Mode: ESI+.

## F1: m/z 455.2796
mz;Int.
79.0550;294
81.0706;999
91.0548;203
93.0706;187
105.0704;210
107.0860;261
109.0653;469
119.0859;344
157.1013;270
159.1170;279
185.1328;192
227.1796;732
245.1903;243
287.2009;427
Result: Ranked ion formulas (unconfirmed): C28H39O5+, score 0.89. Assuming C28H39O5+: main product ions: 287.2009 C19H27O2+, 245.1903 C17H25O+, 227.1796 C17H23+, 185.1328 C14H17+, 159.1170 C12H15+, 157.1013 C12H13+, 119.0859 C9H11+, 109.0653 C7H9O+, 107.0860 C8H11+, 105.0704 C8H9+, 93.0706 C7H9+, 91.0548 C7H7+, 81.0706 C6H9+, 79.0550 C6H7+. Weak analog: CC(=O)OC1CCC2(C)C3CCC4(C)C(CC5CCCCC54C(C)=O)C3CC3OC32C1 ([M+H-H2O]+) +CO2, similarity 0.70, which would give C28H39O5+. Collision energy 27.5.

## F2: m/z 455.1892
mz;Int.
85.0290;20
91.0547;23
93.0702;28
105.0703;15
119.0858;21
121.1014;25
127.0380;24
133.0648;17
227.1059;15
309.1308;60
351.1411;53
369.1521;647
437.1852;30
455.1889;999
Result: Best ion formula, uncertain: C20H32NaO10+. Collision energy 27.5.
Peak formulas, by exact mass: 93.0702: C7H9+ | 309.1308: C14H22NaO6+ (C6H10O4 lost) | 369.1521: C16H26NaO8+ (C4H6O2 lost) | 455.1889: C20H32NaO10+ precursor

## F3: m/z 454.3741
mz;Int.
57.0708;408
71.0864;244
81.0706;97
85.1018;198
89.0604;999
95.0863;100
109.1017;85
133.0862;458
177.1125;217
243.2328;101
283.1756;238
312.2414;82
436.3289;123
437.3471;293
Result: Fragments with one fitting formula: 133.0862 C6H13O3+, 109.1017 C8H13+, 95.0863 C7H11+, 89.0604 C4H9O2+, 85.1018 C6H13+, 81.0706 C6H9+. Collision energy 27.5.

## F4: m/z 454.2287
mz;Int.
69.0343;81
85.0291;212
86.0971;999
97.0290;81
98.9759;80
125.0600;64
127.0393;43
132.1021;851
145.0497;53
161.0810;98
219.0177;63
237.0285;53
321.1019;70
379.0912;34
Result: Ion C19H36NO11+, likely [M+H]+ of C19H35NO11; structure open. Collision energy 27.5.
Peak formulas, by exact mass: 69.0343: C4H5O+ | 85.0291: C4H5O2+ | 86.0971: C5H12N+ | 97.0290: C5H5O2+ | 125.0600: C7H9O2+ | 127.0393: C6H7O3+ | 132.1021: C6H14NO2+ | 145.0497: C6H9O4+ | 161.0810: C7H13O4+

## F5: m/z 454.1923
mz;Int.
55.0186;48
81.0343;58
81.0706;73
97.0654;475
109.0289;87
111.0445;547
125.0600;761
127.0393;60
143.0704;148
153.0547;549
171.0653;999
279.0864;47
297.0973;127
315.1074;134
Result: Ion C18H32NO12+, likely [M+NH4]+ of C18H28O12; structure open. Collision energy 27.5.
Peak formulas, by exact mass: 55.0186: C3H3O+ | 81.0343: C5H5O+ | 81.0706: C6H9+ | 97.0654: C6H9O+ | 109.0289: C6H5O2+ | 111.0445: C6H7O2+ | 125.0600: C7H9O2+ | 127.0393: C6H7O3+ | 143.0704: C7H11O3+ | 153.0547: C8H9O3+ | 171.0653: C8H11O4+
Possible structures for C18H28O12 [M+NH4]+ (probability): COC1C(O)OC(CO)C1OC1OC(C)C(OC(C)=O)C(OC(C)=O)C1OC(C)=O 0.18 | CC(=O)OC1C(C)OC(OC2C(O)C(C)OC(O)C2O)C(OC(C)=O)C1OC(C)=O 0.18 | CCOC1OC(COC(C)=O)C(OC(C)=O)C(OC(C)=O)C1(OCCO)OC(C)=O 0.04 | none of these 0.60

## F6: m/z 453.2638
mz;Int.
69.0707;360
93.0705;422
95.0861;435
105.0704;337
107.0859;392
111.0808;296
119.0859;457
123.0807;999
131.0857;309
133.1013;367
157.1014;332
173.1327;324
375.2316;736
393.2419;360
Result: Best ion formula, uncertain: C28H37O5+. Collision energy 27.5.
Peak formulas, by exact mass: 69.0707: C5H9+ | 93.0705: C7H9+ | 95.0861: C7H11+ | 105.0704: C8H9+ | 107.0859: C8H11+ | 111.0808: C7H11O+ | 119.0859: C9H11+ | 123.0807: C8H11O+ | 131.0857: C10H11+ | 133.1013: C10H13+ | 157.1014: C12H13+ | 173.1327: C13H17+

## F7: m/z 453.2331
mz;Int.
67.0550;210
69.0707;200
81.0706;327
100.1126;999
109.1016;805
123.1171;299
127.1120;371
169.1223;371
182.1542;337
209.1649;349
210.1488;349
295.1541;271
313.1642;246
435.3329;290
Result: Best ion formula, uncertain: C20H37O11+. Collision energy 27.5.
Peak formulas, by exact mass: 67.0550: C5H7+ | 69.0707: C5H9+ | 81.0706: C6H9+ | 109.1016: C8H13+ | 123.1171: C9H15+ | 127.1120: C8H15O+ | 169.1223: C10H17O2+

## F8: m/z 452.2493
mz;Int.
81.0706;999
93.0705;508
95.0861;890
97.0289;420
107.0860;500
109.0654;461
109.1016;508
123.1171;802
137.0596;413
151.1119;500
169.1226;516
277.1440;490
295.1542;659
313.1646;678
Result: Fragments with one fitting formula: 169.1226 C10H17O2+, 151.1119 C10H15O+, 123.1171 C9H15+, 109.1016 C8H13+, 109.0654 C7H9O+, 107.0860 C8H11+, 97.0289 C5H5O2+, 95.0861 C7H11+, 93.0705 C7H9+, 81.0706 C6H9+. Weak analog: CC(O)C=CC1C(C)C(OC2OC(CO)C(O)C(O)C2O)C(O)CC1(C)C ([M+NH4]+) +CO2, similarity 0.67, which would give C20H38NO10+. Collision energy 27.5.

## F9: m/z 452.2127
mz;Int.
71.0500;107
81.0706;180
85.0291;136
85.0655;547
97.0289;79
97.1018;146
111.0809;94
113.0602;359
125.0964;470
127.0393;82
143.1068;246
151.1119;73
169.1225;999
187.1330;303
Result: Best ion formula, uncertain: C19H34NO11+. Collision energy 27.5.
Peak formulas, by exact mass: 71.0500: C4H7O+ | 81.0706: C6H9+ | 85.0291: C4H5O2+ | 85.0655: C5H9O+ | 97.0289: C5H5O2+ | 97.1018: C7H13+ | 111.0809: C7H11O+ | 113.0602: C6H9O2+ | 125.0964: C8H13O+ | 127.0393: C6H7O3+ | 143.1068: C8H15O2+ | 151.1119: C10H15O+ | 169.1225: C10H17O2+ | 187.1330: C10H19O3+

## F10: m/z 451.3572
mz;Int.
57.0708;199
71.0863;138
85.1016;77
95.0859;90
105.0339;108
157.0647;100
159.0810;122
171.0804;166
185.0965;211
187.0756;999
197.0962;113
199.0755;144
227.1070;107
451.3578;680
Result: Tentatively Phylloquinone, CC(=CCC1=C(C)C(=O)c2ccccc2C1=O)CCCC(C)CCCC(C)CCCC(C)C or a related isomer (C31H46O2, [M+H]+). Likely class: Prenol lipids. Collision energy 27.5.
Peak formulas, by exact mass: 57.0708: C4H9+ | 71.0863: C5H11+ | 85.1016: C6H13+ | 95.0859: C7H11+ | 105.0339: C7H5O+ | 157.0647: C11H9O+ | 159.0810: C11H11O+ | 171.0804: C12H11O+ | 185.0965: C13H13O+ | 187.0756: C12H11O2+ | 197.0962: C14H13O+ | 199.0755: C13H11O2+ | 227.1070: C15H15O2+ | 451.3578: C31H47O2+ precursor
Possible structures for C31H46O2 [M+H]+ (probability): Phylloquinone, CC(=CCC1=C(C)C(=O)c2ccccc2C1=O)CCCC(C)CCCC(C)CCCC(C)C 0.56 | CC(=CCC1=C(C)C(=O)c2ccccc2C1=O)CCCC(C)CCC(C)CCCCC(C)C 0.13 | Cc1c2c(c3ccccc3c1O)OC(C)(CCCC(C)CCCC(C)CCCC(C)C)C=C2 0.06 | none of these 0.25

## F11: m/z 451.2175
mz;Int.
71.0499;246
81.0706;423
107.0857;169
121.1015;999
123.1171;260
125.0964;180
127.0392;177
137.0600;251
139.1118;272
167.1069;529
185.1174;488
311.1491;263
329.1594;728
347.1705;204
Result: Ion C20H35O11+, likely [M+H]+ of C20H34O11; structure open. Collision energy 27.5.
Peak formulas, by exact mass: 71.0499: C4H7O+ | 81.0706: C6H9+ | 107.0857: C8H11+ | 121.1015: C9H13+ | 123.1171: C9H15+ | 125.0964: C8H13O+ | 127.0392: C6H7O3+ | 137.0600: C8H9O2+ | 139.1118: C9H15O+ | 167.1069: C10H15O2+ | 185.1174: C10H17O3+ | 329.1594: C16H25O7+ (C4H10O4 lost) | 347.1705: C16H27O8+ (C4H8O3 lost)

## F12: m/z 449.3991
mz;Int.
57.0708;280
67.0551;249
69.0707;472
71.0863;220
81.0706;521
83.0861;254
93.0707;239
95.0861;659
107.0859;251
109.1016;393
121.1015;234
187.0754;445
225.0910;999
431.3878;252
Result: Ion formula C29H53O3+; adduct and structure open. Collision energy 27.5.
Peak formulas, by exact mass: 57.0708: C4H9+ | 67.0551: C5H7+ | 69.0707: C5H9+ | 71.0863: C5H11+ | 81.0706: C6H9+ | 83.0861: C6H11+ | 93.0707: C7H9+ | 95.0861: C7H11+ | 107.0859: C8H11+ | 109.1016: C8H13+ | 121.1015: C9H13+

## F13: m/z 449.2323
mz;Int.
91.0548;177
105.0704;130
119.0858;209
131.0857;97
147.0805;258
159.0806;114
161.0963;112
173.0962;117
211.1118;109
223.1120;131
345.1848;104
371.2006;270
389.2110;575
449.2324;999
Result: Best ion formula, uncertain: C28H33O5+. Collision energy 27.5.
Peak formulas, by exact mass: 91.0548: C7H7+ | 105.0704: C8H9+ | 119.0858: C9H11+ | 131.0857: C10H11+ | 147.0805: C10H11O+ | 159.0806: C11H11O+ | 161.0963: C11H13O+ | 173.0962: C12H13O+ | 211.1118: C15H15O+ | 223.1120: C16H15O+ | 345.1848: C24H25O2+ (C4H8O3 lost) | 371.2006: C26H27O2+ (C2H6O3 lost) | 389.2110: C26H29O3+ (C2H4O2 lost) | 449.2324: C28H33O5+ precursor

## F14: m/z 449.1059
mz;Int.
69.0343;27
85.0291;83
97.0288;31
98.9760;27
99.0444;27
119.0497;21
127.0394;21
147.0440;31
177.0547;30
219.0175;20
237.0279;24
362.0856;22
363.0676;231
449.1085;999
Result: Fragments with one fitting formula: 127.0394 C6H7O3+, 99.0444 C5H7O2+, 97.0288 C5H5O2+, 85.0291 C4H5O2+. Collision energy 27.5.

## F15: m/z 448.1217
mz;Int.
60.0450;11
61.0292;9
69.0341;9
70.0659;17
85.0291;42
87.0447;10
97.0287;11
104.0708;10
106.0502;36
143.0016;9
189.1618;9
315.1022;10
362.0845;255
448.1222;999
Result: Ranked ion formulas (unconfirmed): C25H22NO5S+, score 0.66; C19H23NNaO10+, score 0.31. Assuming C25H22NO5S+: assigned ions: 362.0845 C21H16NO3S+, 106.0502 C3H8NO3+, 97.0287 C5H5O2+, 85.0291 C4H5O2+, 70.0659 C4H8N+, 60.0450 C2H6NO+. Collision energy 27.5.

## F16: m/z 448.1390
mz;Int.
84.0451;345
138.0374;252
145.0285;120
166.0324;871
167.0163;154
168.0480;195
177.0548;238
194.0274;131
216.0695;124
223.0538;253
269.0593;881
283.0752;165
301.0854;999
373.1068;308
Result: Mass differences fit C2H5NO2 to 373.1068. Fragments with one fitting formula: 84.0451 C4H6NO+. Ranked ion formulas (unconfirmed): C17H26N3O9S+, score 0.27. Collision energy 27.5.

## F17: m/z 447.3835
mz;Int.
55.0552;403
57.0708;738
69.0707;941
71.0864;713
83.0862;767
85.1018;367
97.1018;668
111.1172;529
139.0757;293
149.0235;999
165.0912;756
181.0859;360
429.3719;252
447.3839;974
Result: Best ion formula, uncertain: C29H51O3+. The call may need more than this one scan. Collision energy 27.5.
Peak formulas, by exact mass: 55.0552: C4H7+ | 57.0708: C4H9+ | 69.0707: C5H9+ | 71.0864: C5H11+ | 83.0862: C6H11+ | 85.1018: C6H13+ | 97.1018: C7H13+ | 111.1172: C8H15+ | 139.0757: C8H11O2+ | 165.0912: C10H13O2+ | 181.0859: C10H13O3+ | 447.3839: C29H51O3+ precursor
Possible structures for C29H50O3 [M+H]+ (probability): Tocopherylquinone, CC1=C(C)C(=O)C(CCC(C)(O)CCCC(C)CCCC(C)CCCC(C)C)=C(C)C1=O 0.21 | Cc1c(O)c(C)c2c(c1CO)OC(C)(CCCC(C)CCCC(C)CCCC(C)C)CC2 0.10 | Cc1c(C)c2c(c(C)c1O)CCC(C)(CCCC(C)CCCC(C)CCCC(C)(C)O)O2 0.04 | CC1=C(C)C(C)(O)C(=O)C2=C1OC(C)(CCCC(C)CCCC(C)CCCC(C)C)CC2 0.03 | CCCCCCCCCCCCCCCCC(C)(O)CCC1=C(C)C(=O)C(C)=C(C)C1=O 0.03 | none of these 0.59

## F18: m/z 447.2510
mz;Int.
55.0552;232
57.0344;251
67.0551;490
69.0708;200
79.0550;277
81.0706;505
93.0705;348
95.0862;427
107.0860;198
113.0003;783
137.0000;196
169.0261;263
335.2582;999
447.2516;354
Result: Best ion formula, uncertain: C22H40O7P+. Collision energy 27.5.
Peak formulas, by exact mass: 55.0552: C4H7+ | 57.0344: C3H5O+ | 67.0551: C5H7+ | 69.0708: C5H9+ | 79.0550: C6H7+ | 81.0706: C6H9+ | 93.0705: C7H9+ | 95.0862: C7H11+ | 107.0860: C8H11+ | 113.0003: CH6O4P+ | 137.0000: C3H6O4P+ | 169.0261: C4H10O5P+ | 335.2582: C21H35O3+ (CH5O4P lost) | 447.2516: C22H40O7P+ precursor
Possible structures for C22H39O7P [M+H]+ (probability): CCC=CCC=CCC=CCCCCCCCC(=O)OCC(O)COP(=O)(O)OC (in silico) 0.17 | none of these 0.83

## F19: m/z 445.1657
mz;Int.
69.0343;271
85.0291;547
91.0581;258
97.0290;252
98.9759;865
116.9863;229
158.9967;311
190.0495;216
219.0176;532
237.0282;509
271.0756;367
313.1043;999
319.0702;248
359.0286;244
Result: Fragments with one fitting formula: 97.0290 C5H5O2+, 85.0291 C4H5O2+. Collision energy 27.5.

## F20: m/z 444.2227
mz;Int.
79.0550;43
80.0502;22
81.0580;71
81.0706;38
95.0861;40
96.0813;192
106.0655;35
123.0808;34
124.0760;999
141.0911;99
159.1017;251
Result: Ranked ion formulas (unconfirmed): C21H34NO9+, score 0.87. Assuming C21H34NO9+: fragments: 159.1017 C8H15O3+, 141.0911 C8H13O2+, 95.0861 C7H11+, 79.0550 C6H7+. Collision energy 27.5.

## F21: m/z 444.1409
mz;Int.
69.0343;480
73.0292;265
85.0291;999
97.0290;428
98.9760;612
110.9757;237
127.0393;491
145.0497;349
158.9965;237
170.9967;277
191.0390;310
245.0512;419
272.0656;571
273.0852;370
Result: Fragments with one fitting formula: 127.0393 C6H7O3+, 97.0290 C5H5O2+, 85.0291 C4H5O2+. Collision energy 27.5.

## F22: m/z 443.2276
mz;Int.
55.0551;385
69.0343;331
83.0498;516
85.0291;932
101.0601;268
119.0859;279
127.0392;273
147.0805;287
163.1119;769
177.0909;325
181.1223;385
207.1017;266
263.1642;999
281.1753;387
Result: Mass differences fit C6H10O5 to 281.1753, C6H12O6 to 263.1642. Fragments with one fitting formula: 163.1119 C11H15O+, 147.0805 C10H11O+, 127.0392 C6H7O3+, 119.0859 C9H11+, 101.0601 C5H9O2+, 85.0291 C4H5O2+, 83.0498 C5H7O+. Collision energy 27.5.

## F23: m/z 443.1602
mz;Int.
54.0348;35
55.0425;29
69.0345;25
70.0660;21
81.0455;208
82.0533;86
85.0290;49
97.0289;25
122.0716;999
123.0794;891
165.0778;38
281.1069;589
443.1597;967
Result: Best ion formula, uncertain: C18H27N4O7S+. Collision energy 27.5.
Peak formulas, by exact mass: 81.0455: C4H5N2+ | 85.0290: C4H5O2+ | 122.0716: C6H8N3+ | 123.0794: C6H9N3+• | 281.1069: C12H17N4O2S+ (C6H10O5 lost) | 443.1597: C18H27N4O7S+ precursor
Possible structures for C18H26N4O7S [M+H]+ (probability): Cc1ncc(Cn2c(C)c(CCOC3OC(CO)C(O)C(O)C3O)sc2=O)c(N)n1 (in silico) 0.17 | none of these 0.83

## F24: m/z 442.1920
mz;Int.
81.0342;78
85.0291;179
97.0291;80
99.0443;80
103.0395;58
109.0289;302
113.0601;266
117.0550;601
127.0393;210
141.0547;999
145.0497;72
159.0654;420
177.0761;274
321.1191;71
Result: Ion C17H32NO12+, likely [M+NH4]+ of C17H28O12; structure open. Collision energy 27.5.
Peak formulas, by exact mass: 81.0342: C5H5O+ | 85.0291: C4H5O2+ | 97.0291: C5H5O2+ | 99.0443: C5H7O2+ | 103.0395: C4H7O3+ | 109.0289: C6H5O2+ | 113.0601: C6H9O2+ | 117.0550: C5H9O3+ | 127.0393: C6H7O3+ | 141.0547: C7H9O3+ | 145.0497: C6H9O4+ | 159.0654: C7H11O4+ | 177.0761: C7H13O5+ | 321.1191: C13H21O9+ (C4H11NO3 lost)

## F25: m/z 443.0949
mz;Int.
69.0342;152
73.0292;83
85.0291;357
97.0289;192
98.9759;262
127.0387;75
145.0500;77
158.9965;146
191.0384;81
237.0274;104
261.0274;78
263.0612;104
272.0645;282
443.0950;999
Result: Fragments with one fitting formula: 145.0500 C6H9O4+, 97.0289 C5H5O2+, 85.0291 C4H5O2+, 69.0342 C4H5O+. Collision energy 27.5.

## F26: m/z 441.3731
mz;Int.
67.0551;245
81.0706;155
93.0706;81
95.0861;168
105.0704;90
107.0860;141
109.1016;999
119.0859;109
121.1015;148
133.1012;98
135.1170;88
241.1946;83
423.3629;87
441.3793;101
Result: Ion C30H49O2+, likely [M+H]+ of C30H48O2; structure open. Likely class: Prenol lipids. Collision energy 27.5.
Peak formulas, by exact mass: 67.0551: C5H7+ | 81.0706: C6H9+ | 93.0706: C7H9+ | 95.0861: C7H11+ | 105.0704: C8H9+ | 107.0860: C8H11+ | 109.1016: C8H13+ | 119.0859: C9H11+ | 121.1015: C9H13+ | 133.1012: C10H13+ | 135.1170: C10H15+ | 423.3629: C30H47O+ (H2O lost)

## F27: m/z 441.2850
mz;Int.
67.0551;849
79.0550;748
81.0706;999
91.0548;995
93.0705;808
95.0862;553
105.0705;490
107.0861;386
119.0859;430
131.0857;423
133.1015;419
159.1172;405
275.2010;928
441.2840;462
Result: Ion C24H41O7+, likely [M+H]+ of C24H40O7; structure open. Collision energy 27.5.
Peak formulas, by exact mass: 67.0551: C5H7+ | 79.0550: C6H7+ | 81.0706: C6H9+ | 91.0548: C7H7+ | 93.0705: C7H9+ | 95.0862: C7H11+ | 105.0705: C8H9+ | 107.0861: C8H11+ | 119.0859: C9H11+ | 131.0857: C10H11+ | 133.1015: C10H13+ | 159.1172: C12H15+ | 275.2010: C18H27O2+ (C6H14O5 lost) | 441.2840: C24H41O7+ precursor

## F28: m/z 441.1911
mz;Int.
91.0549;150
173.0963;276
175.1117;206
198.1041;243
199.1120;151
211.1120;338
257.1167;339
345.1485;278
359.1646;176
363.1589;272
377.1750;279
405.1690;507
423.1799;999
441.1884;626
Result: Mass differences fit CH2O2 + H2O to 377.1750. Fragments with one fitting formula: 91.0549 C7H7+. Collision energy 27.5.

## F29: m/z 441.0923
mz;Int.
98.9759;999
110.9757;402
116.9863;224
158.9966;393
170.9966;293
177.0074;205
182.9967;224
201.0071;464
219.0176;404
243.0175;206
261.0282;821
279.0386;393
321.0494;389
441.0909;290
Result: Likely metal adduct ion. Collision energy 27.5.

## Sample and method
Source given for the study: Melia azedarach
Instrument: Q Exactive
Title: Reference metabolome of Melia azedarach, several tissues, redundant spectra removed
